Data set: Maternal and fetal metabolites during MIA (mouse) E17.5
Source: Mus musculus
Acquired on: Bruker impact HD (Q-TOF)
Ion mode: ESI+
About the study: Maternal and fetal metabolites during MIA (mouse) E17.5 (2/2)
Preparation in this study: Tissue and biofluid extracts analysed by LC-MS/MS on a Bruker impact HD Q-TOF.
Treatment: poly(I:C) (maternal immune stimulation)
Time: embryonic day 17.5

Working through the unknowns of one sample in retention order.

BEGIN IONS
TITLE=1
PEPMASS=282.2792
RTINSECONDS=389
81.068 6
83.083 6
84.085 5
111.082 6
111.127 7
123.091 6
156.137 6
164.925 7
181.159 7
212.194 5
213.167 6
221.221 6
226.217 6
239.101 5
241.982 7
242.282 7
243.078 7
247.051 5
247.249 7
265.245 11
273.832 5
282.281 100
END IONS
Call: Tentative composition C18H36NO+.

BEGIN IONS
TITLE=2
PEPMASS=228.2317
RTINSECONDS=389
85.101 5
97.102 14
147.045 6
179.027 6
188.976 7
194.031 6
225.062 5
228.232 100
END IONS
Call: Tentative composition C14H30NO+.

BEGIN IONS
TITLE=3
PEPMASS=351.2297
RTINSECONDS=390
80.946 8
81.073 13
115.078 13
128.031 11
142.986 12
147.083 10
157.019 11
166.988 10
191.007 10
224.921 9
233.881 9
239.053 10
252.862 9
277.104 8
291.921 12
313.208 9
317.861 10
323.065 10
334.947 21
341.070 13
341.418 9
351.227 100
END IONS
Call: Composition C22H32NaO2+; not identified further. This ion alone may not settle the call. Some main peaks are unassigned, so the spectrum may be mixed.

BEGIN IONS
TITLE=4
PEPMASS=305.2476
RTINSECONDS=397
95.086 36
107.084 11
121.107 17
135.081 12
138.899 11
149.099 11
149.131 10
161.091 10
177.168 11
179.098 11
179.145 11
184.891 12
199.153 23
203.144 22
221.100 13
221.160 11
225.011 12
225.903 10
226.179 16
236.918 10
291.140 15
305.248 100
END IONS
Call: Fragment formulas: 203.144 C14H19O+, 95.086 C7H11+. Composition C20H33O2+; not identified further.

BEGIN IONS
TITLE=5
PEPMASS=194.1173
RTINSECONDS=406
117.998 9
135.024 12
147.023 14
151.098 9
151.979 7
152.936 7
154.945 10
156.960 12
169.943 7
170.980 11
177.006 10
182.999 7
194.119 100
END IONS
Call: Tentative composition C11H16NO2+. A better scan would help confirm this.

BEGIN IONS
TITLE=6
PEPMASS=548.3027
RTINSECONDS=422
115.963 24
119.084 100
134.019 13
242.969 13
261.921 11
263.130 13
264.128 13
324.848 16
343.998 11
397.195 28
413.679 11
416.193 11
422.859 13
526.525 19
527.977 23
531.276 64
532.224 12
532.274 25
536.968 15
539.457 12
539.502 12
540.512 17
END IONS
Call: Fragments: 532.274 C33H34N5O2+, 531.276 C34H35N4O2+, 397.195 C31H25+. Tentative composition C34H38N5O2+. Some main peaks are unassigned, so the spectrum may be mixed.

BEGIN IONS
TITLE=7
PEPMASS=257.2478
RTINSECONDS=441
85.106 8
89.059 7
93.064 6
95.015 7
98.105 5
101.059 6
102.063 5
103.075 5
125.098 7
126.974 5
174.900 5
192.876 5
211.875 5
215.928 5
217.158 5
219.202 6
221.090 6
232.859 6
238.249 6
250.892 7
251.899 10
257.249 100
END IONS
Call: Tentative composition C16H33O2+.

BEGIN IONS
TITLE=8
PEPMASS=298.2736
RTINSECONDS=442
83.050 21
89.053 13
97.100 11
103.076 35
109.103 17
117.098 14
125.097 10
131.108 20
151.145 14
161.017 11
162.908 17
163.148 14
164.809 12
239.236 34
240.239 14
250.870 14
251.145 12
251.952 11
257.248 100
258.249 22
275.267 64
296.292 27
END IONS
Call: Fragment formulas: 257.248 C16H33O2+, 103.076 C5H11O2+. Composition C18H36NO2+; not identified further. Some main peaks are unassigned, so the spectrum may be mixed.
